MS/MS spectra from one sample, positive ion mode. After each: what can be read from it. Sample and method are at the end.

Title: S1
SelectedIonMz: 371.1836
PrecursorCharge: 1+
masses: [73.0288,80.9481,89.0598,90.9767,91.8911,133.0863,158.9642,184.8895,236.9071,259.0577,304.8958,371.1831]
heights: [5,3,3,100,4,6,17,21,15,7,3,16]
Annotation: Composition C20H28NaO5+; not identified further. This ion alone may not settle the call. Much of the strong signal is not assigned to this ion. Observed at 7.1 min.

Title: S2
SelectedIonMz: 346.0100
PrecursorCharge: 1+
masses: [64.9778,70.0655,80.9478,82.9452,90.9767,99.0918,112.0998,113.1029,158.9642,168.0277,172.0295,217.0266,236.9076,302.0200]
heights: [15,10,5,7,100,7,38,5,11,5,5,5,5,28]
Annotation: Reads as iron adduct ion (FeC10H14N2O8+). This scan alone may not settle the call. Observed at 7.1 min.

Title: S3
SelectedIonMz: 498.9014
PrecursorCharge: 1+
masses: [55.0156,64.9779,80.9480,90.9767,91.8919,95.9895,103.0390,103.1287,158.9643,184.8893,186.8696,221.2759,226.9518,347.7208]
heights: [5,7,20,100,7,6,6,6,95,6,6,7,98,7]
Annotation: Reads as salt cluster ion (C7H3O10F6Na6+). Observed at 7.1 min.

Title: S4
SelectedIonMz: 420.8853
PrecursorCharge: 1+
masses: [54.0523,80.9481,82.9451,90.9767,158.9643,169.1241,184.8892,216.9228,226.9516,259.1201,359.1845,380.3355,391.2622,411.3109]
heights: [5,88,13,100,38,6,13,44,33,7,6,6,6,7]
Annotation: Reads as inorganic or metal-containing ion. Observed at 7.1 min.

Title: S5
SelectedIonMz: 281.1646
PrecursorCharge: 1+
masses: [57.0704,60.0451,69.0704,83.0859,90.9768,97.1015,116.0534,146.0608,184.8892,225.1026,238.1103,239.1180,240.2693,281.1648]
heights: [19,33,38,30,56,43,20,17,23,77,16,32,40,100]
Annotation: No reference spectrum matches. No formula scored well. Losses from the precursor: C3H6 to 239.1180, C4H8 to 225.1026. By mass alone: 97.1015 C7H13+, 83.0859 C6H11+, 69.0704 C5H9+, 60.0451 C2H6NO+, 57.0704 C4H9+. Observed at 7.1 min.

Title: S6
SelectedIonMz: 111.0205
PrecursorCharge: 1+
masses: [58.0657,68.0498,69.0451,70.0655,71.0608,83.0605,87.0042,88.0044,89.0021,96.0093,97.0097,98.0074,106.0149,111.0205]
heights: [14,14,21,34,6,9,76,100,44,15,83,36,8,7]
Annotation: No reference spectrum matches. No formula scored well. Observed at 7.1 min.

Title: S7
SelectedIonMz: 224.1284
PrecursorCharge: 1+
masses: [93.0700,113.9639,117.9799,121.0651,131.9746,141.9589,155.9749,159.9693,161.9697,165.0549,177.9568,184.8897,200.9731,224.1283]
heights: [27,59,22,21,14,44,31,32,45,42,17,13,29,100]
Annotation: Ion formula probably C12H18NO3+. This scan alone may not settle the call. Much of the strong signal is not assigned to this ion. Observed at 7.1 min.

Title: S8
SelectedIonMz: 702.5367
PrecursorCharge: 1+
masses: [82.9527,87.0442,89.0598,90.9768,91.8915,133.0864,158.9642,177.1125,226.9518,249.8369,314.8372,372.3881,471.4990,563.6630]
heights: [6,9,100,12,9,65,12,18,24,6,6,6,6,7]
assignment: [null,"C4H7O2+","C4H9O2+",null,null,"C6H13O3+",null,"C8H17O4+",null,null,null,null,null,null]
Annotation: Ion formula probably C35H76NO12+. This spectrum alone may not be enough to confirm it. Observed at 7.1 min.
Structure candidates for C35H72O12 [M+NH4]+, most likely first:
CCCCCCCCCCCCCOCCOCCOCCOCCOCCOCCOCCOCCOCCOCCOCCO (0.21)
CC(C)CCCCCCCCCCOCCOCCOCCOCCOCCOCCOCCOCCOCCOCCOCCO (0.04)
none of these (0.75)

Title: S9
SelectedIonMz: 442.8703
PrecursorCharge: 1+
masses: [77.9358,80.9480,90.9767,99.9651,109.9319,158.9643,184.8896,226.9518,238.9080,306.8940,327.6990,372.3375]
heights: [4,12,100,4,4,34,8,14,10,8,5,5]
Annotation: Reads as inorganic or metal-containing ion. Observed at 7.2 min.

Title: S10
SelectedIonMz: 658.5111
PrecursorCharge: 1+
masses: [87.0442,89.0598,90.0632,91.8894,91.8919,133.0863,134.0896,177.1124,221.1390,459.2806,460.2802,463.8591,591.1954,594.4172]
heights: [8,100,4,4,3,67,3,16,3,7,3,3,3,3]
assignment: ["C4H7O2+","C4H9O2+",null,null,null,"C6H13O3+",null,"C8H17O4+",null,"C20H43O11+ loss of C13H29N",null,null,null,null]
Annotation: C33H72NO11+; most likely C33H68O11 as [M+NH4]+. No structure assigned. Class: Organooxygen compounds. Observed at 7.2 min.
Structure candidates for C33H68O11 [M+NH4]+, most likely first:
C13-Alcohol-10-ethoxylate, CCCCCCCCCCCCCOCCOCCOCCOCCOCCOCCOCCOCCOCCOCCO (0.23)
CCCCCCCCCCCC(C)OCCOCCOCCOCCOCCOCCOCCOCCOCCOCCO (0.20)
CC(C)CCCCCCCCCCOCCOCCOCCOCCOCCOCCOCCOCCOCCOCCO (0.05)
none of these (0.52)

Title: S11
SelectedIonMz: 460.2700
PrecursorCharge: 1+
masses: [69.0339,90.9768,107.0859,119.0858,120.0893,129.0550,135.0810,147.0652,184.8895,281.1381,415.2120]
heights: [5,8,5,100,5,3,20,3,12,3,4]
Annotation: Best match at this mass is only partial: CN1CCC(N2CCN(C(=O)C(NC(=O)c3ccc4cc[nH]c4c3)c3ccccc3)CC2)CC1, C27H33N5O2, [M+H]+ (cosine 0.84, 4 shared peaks). Formula candidates: C26H38NO6+ (score 0.72, explains 61%). If C26H38NO6+: main product ions: 415.2120 C24H31O6+, 135.0810 C9H11O+, 119.0858 C9H11+, 107.0859 C8H11+, 69.0339 C4H5O+. Observed at 7.2 min.

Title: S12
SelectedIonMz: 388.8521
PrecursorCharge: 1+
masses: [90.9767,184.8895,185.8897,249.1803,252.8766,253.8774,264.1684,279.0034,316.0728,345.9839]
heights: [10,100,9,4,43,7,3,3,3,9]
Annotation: Reads as inorganic or metal-containing ion. Observed at 7.2 min.

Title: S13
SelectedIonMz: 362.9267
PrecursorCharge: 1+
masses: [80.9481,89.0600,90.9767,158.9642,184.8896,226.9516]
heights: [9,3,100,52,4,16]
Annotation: Reads as salt cluster ion (C5H5O10Na6+). Observed at 7.2 min.

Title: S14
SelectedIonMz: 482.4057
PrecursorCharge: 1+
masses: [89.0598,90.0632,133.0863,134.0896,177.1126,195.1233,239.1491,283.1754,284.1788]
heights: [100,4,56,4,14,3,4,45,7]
assignment: [null,null,null,null,null,null,null,"C12H27O7+ loss of C13H29N",null]
Annotation: C25H56NO7+; most likely C25H52O7 as [M+NH4]+. No structure assigned. Class: Organooxygen compounds. Observed at 7.2 min.
Structure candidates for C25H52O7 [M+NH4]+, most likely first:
CCCCCCCCCCCCCOCCOCCOCCOCCOCCOCCO (0.27)
CCCCCCCCCCCC(C)OCCOCCOCCOCCOCCOCCO (in silico) (0.08)
none of these (0.65)

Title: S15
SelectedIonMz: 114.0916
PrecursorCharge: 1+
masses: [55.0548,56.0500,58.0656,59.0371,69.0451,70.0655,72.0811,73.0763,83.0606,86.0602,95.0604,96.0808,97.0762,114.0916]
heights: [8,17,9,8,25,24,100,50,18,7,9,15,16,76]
assignment: ["C4H7+ loss of C2H5NO","C3H6N+ loss of C3H6O","C3H8N+ loss of C3H4O",null,null,"C4H8N+ loss of C2H4O","C4H10N+ loss of C2H2O",null,null,"C4H8NO+ loss of C2H4",null,"C6H10N+ loss of H2O",null,"precursor"]
Annotation: C6H12NO+; most likely C6H11NO as [M+H]+. No structure assigned. Observed at 7.3 min.

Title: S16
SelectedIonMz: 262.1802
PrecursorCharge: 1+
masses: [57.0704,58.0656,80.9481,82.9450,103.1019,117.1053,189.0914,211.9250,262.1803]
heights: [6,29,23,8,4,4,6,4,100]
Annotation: C16H24NO2+; most likely C16H23NO2 as [M+H]+. No structure assigned. Observed at 7.3 min.

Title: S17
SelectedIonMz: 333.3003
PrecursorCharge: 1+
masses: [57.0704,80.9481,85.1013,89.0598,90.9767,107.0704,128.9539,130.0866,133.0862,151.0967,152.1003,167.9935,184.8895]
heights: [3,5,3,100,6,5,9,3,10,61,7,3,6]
assignment: [null,null,null,null,null,"C4H11O3+",null,null,null,"C6H15O4+ loss of C13H26",null,null,null]
Annotation: [M+H]+ of C19H40O4; a weak lead is 2-[2-(2-tridecoxyethoxy)ethoxy]ethanol, CCCCCCCCCCCCCOCCOCCOCCO or something close to it. Class: Organooxygen compounds. Observed at 7.3 min.
Structure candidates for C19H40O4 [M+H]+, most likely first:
2-[2-(2-tridecoxyethoxy)ethoxy]ethanol, CCCCCCCCCCCCCOCCOCCOCCO (0.70)
none of these (0.30)

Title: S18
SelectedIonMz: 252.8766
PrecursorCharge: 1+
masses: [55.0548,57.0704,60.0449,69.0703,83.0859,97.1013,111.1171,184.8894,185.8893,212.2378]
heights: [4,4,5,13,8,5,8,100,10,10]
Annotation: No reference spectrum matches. No formula scored well. Observed at 7.3 min.

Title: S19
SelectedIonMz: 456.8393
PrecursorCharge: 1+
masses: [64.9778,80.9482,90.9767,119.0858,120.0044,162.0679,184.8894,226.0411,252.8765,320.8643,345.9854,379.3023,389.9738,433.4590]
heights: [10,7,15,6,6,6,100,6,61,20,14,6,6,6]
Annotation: Reads as inorganic or metal-containing ion. Observed at 7.3 min.

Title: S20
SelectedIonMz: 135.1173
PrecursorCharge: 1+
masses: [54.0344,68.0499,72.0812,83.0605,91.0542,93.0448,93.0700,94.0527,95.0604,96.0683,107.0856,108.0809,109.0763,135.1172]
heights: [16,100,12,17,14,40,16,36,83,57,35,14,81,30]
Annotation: Ion formula probably C10H15+. This spectrum alone may not be enough to confirm it. Much of the strong signal is not assigned to this ion. Observed at 7.3 min.

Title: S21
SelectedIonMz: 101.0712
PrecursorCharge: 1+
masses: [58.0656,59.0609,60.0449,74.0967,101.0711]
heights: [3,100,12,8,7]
assignment: [null,"C2H7N2+ loss of C2H2O","C2H6NO+ loss of C2H3N",null,"precursor"]
Annotation: C4H9N2O+; most likely C4H8N2O as [M+H]+. No structure assigned. Class: Carboxylic acids and derivatives. Observed at 7.4 min.
Structure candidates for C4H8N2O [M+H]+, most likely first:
N-(1-aminoethylidene)acetamide, CC(=O)N=C(C)N (0.20)
N-(methyliminomethyl)acetamide, CN=CNC(C)=O (0.05)
none of these (0.75)

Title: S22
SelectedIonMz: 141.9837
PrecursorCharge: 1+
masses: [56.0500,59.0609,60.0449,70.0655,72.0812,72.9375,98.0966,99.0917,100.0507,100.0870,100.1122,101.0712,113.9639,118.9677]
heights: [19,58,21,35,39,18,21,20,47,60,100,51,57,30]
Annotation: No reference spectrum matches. No formula scored well. Observed at 7.4 min.

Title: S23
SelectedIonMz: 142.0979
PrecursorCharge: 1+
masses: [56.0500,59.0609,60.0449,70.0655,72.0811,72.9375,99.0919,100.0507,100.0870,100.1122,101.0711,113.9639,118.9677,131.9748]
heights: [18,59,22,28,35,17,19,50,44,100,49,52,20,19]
assignment: ["C3H6N+ loss of C3H6N2O","C2H7N2+ loss of C4H5NO","C2H6NO+ loss of C4H6N2","C4H8N+ loss of C2H4N2O","C4H10N+ loss of C2H2N2O",null,"C5H11N2+ loss of HNCO","C3H6N3O+ loss of C3H6","C4H10N3+ loss of C2H2O",null,"C4H9N2O+ loss of C2H3N",null,null,null]
Annotation: Composition C6H12N3O+; not identified further. Observed at 7.4 min.

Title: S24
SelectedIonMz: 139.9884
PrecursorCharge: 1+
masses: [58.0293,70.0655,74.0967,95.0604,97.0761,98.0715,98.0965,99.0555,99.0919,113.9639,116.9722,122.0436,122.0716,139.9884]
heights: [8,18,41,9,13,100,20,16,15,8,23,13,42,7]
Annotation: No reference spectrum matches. No formula scored well. Observed at 7.4 min.

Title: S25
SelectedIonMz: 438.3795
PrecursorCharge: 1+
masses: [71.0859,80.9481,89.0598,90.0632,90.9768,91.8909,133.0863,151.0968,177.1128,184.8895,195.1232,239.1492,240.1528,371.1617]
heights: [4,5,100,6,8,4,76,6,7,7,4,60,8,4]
assignment: [null,null,null,null,null,null,null,"C6H15O4+",null,null,null,"C10H23O6+ loss of C13H29N",null,null]
Annotation: C23H52NO6+; most likely C23H48O6 as [M+NH4]+. No structure assigned. Class: Organooxygen compounds. Observed at 7.4 min.
Structure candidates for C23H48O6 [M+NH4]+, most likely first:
2-[2-[2-[2-(2-tridecoxyethoxy)ethoxy]ethoxy]ethoxy]ethanol, CCCCCCCCCCCCCOCCOCCOCCOCCOCCO (0.13)
CCCCCCCCCCCC(C)OCCOCCOCCOCCOCCO (in silico) (0.08)
CCCCCCCC(CCCCC)OCCOCCOCCOCCOCCO (0.03)
none of these (0.76)

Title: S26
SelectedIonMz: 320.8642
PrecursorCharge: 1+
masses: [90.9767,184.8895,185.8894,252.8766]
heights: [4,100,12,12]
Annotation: Reads as inorganic or metal-containing ion. Observed at 7.4 min.

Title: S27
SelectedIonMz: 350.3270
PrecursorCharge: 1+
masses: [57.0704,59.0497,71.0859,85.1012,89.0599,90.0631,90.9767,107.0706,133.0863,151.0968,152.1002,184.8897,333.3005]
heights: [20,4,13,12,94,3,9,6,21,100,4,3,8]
assignment: ["C4H9+","C3H7O+","C5H11+","C6H13+",null,null,null,"C4H11O3+",null,"C6H15O4+ loss of C13H29N",null,null,"C19H41O4+ loss of NH3"]
Annotation: [M+NH4]+ of C19H40O4; a weak lead is 2-[2-(2-tridecoxyethoxy)ethoxy]ethanol, CCCCCCCCCCCCCOCCOCCOCCO or something close to it. Class: Organooxygen compounds. Observed at 7.4 min.
Structure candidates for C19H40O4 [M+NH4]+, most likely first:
2-[2-(2-tridecoxyethoxy)ethoxy]ethanol, CCCCCCCCCCCCCOCCOCCOCCO (0.58)
2-[2-[2-(11-methyldodecoxy)ethoxy]ethoxy]ethanol, CC(C)CCCCCCCCCCOCCOCCOCCO (0.07)
none of these (0.35)

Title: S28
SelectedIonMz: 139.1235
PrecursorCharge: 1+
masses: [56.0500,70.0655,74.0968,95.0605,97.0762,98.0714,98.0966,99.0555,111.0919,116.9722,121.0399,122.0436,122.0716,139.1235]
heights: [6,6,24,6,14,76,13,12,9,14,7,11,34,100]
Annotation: Ion formula probably C8H15N2+. This spectrum alone may not be enough to confirm it. Observed at 7.4 min.

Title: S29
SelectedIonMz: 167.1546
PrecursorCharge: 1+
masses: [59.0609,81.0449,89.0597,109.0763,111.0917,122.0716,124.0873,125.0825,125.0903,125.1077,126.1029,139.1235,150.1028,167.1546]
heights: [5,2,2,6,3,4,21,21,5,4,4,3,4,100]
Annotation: Ion formula probably C10H19N2+. This spectrum alone may not be enough to confirm it. Observed at 7.5 min.

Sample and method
MS platform: Q Exactive
Run type: blank
Study: Nicotine Feeding Response Metabolomics
Repository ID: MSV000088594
